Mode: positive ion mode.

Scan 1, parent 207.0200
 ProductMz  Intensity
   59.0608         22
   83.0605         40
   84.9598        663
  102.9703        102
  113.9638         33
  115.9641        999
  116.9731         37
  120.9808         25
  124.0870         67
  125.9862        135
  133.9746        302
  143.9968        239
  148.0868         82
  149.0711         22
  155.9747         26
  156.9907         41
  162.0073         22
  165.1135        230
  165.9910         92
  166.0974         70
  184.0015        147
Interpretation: Likely inorganic or metal-containing ion. (p = 0.80). Retention 7.7 min.

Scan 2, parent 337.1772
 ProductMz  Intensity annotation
   57.0704         54    C4H9+
   80.9481        280
   82.9451         53
   90.9766        163
  124.0870        197 C6H10N3+
  148.0868        219 C8H10N3+
  149.0709        999 C8H9N2O+
  150.0740         69
  171.8771         64
  172.0868        377 C10H10N3+
  173.0907         46
  182.8709         54
  188.8807         72
  189.1133         47 C10H13N4+
  190.0975         66 C10H12N3O+
  206.8910        152
  213.1134        862 C12H13N4+
  214.1160         61
  218.8686        264
  219.8686         43
  230.8732         59
  232.8704        486
  237.1139         55 C14H13N4+
  254.1398        152 C14H16N5+ (C4H5NO lost)
  271.8709        114
  272.8650        810
  273.8675        135
  276.8752         50
  278.1389        143 C16H16N5+ (C2H5NO lost)
  289.8810         68
  290.8467         50
  290.8759        554
  295.1662        161 C16H19N6+ (C2H2O lost)
  296.1492        742 C16H18N5O+ (C2H3N lost)
  308.8991        134
  337.1788        762 C18H21N6O+ precursor
Interpretation: Ion formula probably C18H21N6O+. A better scan would help confirm this. (p = 0.75). Retention 7.7 min.

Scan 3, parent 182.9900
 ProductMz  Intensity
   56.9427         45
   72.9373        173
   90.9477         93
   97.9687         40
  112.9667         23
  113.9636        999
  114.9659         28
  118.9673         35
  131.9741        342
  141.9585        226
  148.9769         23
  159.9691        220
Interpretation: Likely inorganic or metal-containing ion. (p = 0.80). Retention 7.8 min.

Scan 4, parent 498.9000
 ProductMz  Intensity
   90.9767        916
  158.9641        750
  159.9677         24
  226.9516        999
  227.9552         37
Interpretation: Reads as salt cluster ion (C7H3O10F6Na6+). (p = 0.96). Retention 7.7 min.

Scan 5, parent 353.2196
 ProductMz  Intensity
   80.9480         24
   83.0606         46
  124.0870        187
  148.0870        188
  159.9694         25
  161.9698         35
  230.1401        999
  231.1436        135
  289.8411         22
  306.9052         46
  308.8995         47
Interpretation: Reads as magnesium adduct ion (MgC13H35N3O4S+). (p = 0.71). Retention 7.7 min.

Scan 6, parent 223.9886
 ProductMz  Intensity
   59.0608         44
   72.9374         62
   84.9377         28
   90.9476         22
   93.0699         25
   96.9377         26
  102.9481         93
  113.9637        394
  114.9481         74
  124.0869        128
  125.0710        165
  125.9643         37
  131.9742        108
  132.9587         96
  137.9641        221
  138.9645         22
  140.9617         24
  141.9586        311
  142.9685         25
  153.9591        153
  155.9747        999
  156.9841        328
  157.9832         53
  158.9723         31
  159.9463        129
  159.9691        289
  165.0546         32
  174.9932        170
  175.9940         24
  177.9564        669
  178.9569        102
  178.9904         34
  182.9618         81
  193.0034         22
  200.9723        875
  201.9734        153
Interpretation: Likely inorganic or metal-containing ion. (p = 0.80). Retention 7.7 min.

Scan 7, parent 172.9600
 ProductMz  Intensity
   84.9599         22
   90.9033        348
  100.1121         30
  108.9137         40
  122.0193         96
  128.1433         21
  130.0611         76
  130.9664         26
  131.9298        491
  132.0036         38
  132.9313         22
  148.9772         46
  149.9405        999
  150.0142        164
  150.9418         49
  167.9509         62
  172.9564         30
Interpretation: Likely inorganic or metal-containing ion. (p = 0.80). Retention 7.8 min.

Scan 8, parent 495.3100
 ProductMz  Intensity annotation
   57.0341         28
   67.0547         46    C5H7+
   80.9482         88
   81.0703         73    C6H9+
   82.9452         22
   83.0857         58   C6H11+
   95.0858         97   C7H11+
   98.9842        528   H4O4P+
  109.1015         63   C8H13+
  155.0104        999 C3H8O5P+
  173.0208        221 C3H10O6P+
  229.0473        114 C6H14O7P+
Interpretation: Likely formula C24H47O8P ([M+H]+, ion C24H48O8P+). Likely class: Glycerophospholipids. (p = 0.99). Retention 7.7 min.

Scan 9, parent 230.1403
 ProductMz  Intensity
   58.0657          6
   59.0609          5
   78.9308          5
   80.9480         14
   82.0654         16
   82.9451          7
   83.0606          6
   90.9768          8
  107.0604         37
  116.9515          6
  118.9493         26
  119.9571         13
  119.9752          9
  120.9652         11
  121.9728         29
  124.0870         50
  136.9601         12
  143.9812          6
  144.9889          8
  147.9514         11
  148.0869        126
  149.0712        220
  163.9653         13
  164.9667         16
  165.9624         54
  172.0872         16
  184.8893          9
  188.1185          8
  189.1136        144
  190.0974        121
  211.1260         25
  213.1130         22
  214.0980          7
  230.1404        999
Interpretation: Ion formula probably C12H16N5+. Retention 7.7 min.

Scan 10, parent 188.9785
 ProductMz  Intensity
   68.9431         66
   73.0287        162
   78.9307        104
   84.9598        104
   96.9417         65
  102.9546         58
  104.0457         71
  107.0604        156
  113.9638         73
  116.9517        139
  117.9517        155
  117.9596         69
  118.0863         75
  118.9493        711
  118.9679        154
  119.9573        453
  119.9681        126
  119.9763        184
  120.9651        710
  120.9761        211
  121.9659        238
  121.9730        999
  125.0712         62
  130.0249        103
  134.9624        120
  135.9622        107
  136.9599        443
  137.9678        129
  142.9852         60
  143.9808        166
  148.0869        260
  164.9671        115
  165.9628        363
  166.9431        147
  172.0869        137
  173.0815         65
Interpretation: Likely inorganic or metal-containing ion. (p = 0.80). Retention 7.7 min.

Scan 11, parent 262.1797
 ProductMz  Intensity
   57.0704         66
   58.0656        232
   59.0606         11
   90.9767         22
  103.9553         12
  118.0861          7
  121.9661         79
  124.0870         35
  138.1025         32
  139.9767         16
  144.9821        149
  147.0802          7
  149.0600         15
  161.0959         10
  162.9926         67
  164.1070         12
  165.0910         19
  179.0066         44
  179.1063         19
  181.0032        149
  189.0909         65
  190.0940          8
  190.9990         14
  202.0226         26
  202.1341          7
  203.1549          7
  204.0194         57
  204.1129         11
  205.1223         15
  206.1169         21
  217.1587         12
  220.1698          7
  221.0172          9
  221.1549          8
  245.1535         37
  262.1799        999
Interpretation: The ion is C16H24NO2+. A better scan would help confirm this. Retention 7.7 min.

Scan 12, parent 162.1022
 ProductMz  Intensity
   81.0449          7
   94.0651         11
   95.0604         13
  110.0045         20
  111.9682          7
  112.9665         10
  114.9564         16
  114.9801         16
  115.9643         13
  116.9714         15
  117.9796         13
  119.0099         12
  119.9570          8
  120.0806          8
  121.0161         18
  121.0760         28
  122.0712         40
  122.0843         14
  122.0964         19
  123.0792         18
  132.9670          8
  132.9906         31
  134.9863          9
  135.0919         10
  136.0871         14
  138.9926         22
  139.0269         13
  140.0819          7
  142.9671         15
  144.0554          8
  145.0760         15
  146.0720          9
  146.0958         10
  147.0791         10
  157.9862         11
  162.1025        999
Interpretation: Ion formula probably C9H12N3+. Retention 7.7 min.

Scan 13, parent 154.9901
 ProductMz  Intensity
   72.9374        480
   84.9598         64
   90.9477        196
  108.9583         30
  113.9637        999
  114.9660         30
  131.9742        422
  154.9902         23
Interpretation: Likely inorganic or metal-containing ion. (p = 0.80). Retention 7.8 min.

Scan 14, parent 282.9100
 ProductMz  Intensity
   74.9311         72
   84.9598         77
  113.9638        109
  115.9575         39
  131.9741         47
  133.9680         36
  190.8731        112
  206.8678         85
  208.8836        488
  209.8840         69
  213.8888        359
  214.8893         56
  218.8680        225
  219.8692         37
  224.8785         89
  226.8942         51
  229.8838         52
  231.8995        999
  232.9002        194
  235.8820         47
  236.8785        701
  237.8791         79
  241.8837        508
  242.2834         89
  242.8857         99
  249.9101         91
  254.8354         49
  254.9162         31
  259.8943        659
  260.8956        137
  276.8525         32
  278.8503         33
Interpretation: Likely inorganic or metal-containing ion. (p = 0.80). Retention 7.7 min.

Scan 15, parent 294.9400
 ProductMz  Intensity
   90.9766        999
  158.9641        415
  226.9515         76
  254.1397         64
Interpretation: Likely inorganic or metal-containing ion. (p = 0.80). Retention 7.7 min.

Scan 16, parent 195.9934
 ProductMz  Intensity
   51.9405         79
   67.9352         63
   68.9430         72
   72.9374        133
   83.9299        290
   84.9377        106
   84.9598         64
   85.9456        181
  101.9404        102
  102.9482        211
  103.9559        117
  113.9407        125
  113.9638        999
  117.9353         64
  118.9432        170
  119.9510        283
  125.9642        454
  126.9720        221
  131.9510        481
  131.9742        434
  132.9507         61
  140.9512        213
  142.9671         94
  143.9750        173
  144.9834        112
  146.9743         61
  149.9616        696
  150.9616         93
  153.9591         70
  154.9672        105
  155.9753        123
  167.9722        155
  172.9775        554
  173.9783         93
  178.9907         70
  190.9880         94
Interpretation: Likely inorganic or metal-containing ion. (p = 0.80). Retention 7.7 min.

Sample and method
Organism or sample type: Mus musculus
MS platform: Q Exactive
Preparation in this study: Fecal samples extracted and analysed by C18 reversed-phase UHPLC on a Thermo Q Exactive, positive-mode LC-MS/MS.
Run details: strain: C57BL/6N; method: C18 RP UHPLC, Q Exactive, positive mode; time: day 2 of sleep disruption; latitude and longitude as deposited: 42.06 N, 87.67 W; medium: regular chow diet; material: feces; treatment: sleep disruption
Title: ONR MouseStudy
Keywords: Sleep Disruption
